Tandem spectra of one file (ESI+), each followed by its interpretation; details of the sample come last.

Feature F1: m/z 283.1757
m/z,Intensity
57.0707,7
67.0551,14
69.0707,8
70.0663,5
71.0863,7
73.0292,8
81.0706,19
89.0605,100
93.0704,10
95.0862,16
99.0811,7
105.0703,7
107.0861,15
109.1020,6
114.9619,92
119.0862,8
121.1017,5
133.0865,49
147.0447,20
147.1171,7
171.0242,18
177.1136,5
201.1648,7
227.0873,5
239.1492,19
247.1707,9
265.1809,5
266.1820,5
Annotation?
Tentatively Hexaethylene glycol, OCCOCCOCCOCCOCCOCCO (C12H26O7, [M+H]+). Confidence 0.57. Retention time: 17.6 min.
Peaks: m/z 57.0707 C4H9+; m/z 67.0551 C5H7+; m/z 69.0707 C5H9+; m/z 71.0863 C5H11+; m/z 73.0292 C3H5O2+; m/z 81.0706 C6H9+; m/z 89.0605 C4H9O2+; m/z 93.0704 C7H9+; m/z 95.0862 C7H11+; m/z 99.0811 C6H11O+; m/z 105.0703 C8H9+; m/z 107.0861 C8H11+; m/z 109.1020 C8H13+; m/z 119.0862 C9H11+; m/z 121.1017 C9H13+; m/z 133.0865 C6H13O3+; m/z 147.1171 C11H15+; m/z 177.1136 C8H17O4+; m/z 239.1492 C10H23O6+
Candidates for C12H26O7 [M+H]+, with the chance of each: Hexaethylene glycol, OCCOCCOCCOCCOCCOCCO: 0.57; CC(OCCOCCO)OC(C)OCCOCCO: 0.04; not listed: 0.39

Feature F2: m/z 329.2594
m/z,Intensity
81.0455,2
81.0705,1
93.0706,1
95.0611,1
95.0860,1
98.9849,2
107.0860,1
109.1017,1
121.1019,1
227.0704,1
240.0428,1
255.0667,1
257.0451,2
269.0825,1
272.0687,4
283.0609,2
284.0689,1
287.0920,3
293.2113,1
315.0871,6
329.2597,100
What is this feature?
The ion is C21H33N2O+. Retention time: 17.6 min.

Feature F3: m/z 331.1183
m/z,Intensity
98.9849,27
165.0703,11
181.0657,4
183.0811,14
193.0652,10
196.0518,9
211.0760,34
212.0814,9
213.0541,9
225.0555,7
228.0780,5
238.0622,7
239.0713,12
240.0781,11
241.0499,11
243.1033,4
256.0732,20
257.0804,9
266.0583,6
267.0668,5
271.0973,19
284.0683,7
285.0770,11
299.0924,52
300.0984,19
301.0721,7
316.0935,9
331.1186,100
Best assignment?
Ion C18H19O6+, likely [M+H]+ of C18H18O6; structure open. Confidence 0.82. Retention time: 17.6 min.
Peaks: m/z 165.0703 C13H9+; m/z 181.0657 C13H9O+; m/z 183.0811 C13H11O+; m/z 193.0652 C14H9O+; m/z 211.0760 C14H11O2+; m/z 225.0555 C14H9O3+; m/z 239.0713 C15H11O3+; m/z 241.0499 C14H9O4+; m/z 243.1033 C15H15O3+; m/z 266.0583 C16H10O4+•; m/z 267.0668 C16H11O4+; m/z 271.0973 C16H15O4+; m/z 285.0770 C16H13O5+; m/z 299.0924 C17H15O5+; m/z 301.0721 C16H13O6+; m/z 331.1186 precursor

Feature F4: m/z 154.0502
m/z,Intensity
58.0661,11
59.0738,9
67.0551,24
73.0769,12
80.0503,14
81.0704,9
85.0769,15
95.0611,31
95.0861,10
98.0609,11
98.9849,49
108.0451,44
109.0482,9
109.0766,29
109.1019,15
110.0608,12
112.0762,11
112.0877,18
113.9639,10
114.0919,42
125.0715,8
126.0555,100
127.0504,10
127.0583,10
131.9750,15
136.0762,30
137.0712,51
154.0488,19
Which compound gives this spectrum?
Ion C7H8NO3+, likely [M+H]+ of C7H7NO3; structure open. Much of the strong signal is not assigned to this ion. Retention time: 17.6 min.

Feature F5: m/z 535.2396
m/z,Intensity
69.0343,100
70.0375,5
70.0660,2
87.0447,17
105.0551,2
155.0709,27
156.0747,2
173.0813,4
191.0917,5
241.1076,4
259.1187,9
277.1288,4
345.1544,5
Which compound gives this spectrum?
Likely CC(O)CC(=O)OC(C)CC(=O)OC(C)CC(=O)OC(C)CC(=O)OC(C)CC(=O)OC(C)CC(=O)O (C24H38O13, [M+H]+). Confidence 0.72. Retention time: 17.6 min.
Peaks: m/z 69.0343 C4H5O+; m/z 87.0447 C4H7O2+; m/z 155.0709 C8H11O3+; m/z 173.0813 C8H13O4+; m/z 191.0917 C8H15O5+; m/z 259.1187 C12H19O6+; m/z 277.1288 C12H21O7+
Candidates for C24H38O13 [M+H]+, with the chance of each: CC(O)CC(=O)OC(C)CC(=O)OC(C)CC(=O)OC(C)CC(=O)OC(C)CC(=O)OC(C)CC(=O)O: 0.72; not listed: 0.28

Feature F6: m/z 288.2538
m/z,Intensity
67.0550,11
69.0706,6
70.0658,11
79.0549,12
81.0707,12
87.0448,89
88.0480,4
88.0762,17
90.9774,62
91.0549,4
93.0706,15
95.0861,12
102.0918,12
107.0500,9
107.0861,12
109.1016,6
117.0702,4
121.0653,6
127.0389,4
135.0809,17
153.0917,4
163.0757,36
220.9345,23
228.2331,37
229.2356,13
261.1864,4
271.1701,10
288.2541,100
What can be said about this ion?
Ion C16H34NO3+, likely [M+H]+ of C16H33NO3; structure open. Confidence 0.77. Retention time: 17.6 min.
Peaks: m/z 67.0550 C5H7+; m/z 69.0706 C5H9+; m/z 70.0658 C4H8N+; m/z 79.0549 C6H7+; m/z 81.0707 C6H9+; m/z 87.0448 C4H7O2+; m/z 88.0762 C4H10NO+; m/z 91.0549 C7H7+; m/z 93.0706 C7H9+; m/z 95.0861 C7H11+; m/z 102.0918 C5H12NO+; m/z 107.0500 C7H7O+; m/z 107.0861 C8H11+; m/z 109.1016 C8H13+; m/z 117.0702 C9H9+; m/z 121.0653 C8H9O+; m/z 135.0809 C9H11O+; m/z 153.0917 C9H13O2+; m/z 228.2331 C14H30NO+; m/z 288.2541 precursor

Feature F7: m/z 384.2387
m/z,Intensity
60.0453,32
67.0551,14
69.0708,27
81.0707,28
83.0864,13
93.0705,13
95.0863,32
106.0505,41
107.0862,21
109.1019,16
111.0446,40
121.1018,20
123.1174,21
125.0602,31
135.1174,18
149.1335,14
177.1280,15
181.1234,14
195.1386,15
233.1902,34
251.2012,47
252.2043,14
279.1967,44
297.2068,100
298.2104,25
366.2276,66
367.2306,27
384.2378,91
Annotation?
Small ions: 149.1335 C11H17+, 135.1174 C10H15+, 125.0602 C7H9O2+, 123.1174 C9H15+, 121.1018 C9H13+, 111.0446 C6H7O2+, 109.1019 C8H13+, 107.0862 C8H11+, 106.0505 C3H8NO3+, 95.0863 C7H11+, 93.0705 C7H9+, 83.0864 C6H11+, 81.0707 C6H9+. Retention time: 17.6 min.

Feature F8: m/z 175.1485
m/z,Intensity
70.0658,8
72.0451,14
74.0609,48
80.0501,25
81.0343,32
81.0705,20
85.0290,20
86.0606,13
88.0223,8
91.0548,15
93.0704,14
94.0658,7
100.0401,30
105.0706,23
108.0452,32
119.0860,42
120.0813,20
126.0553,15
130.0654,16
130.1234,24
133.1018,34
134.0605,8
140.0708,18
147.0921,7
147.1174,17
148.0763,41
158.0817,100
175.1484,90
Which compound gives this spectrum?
Mass differences fit C2H4 to 147.1174, C3H6 to 133.1018, C4H8 to 119.0860. Small ions: 147.1174 C11H15+, 133.1018 C10H13+, 119.0860 C9H11+, 105.0706 C8H9+, 93.0704 C7H9+, 91.0548 C7H7+, 81.0705 C6H9+. Retention time: 17.6 min.

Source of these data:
Organism or sample type: Cyrtopodium glutiniferum
MS platform: Q Exactive Plus
Preparation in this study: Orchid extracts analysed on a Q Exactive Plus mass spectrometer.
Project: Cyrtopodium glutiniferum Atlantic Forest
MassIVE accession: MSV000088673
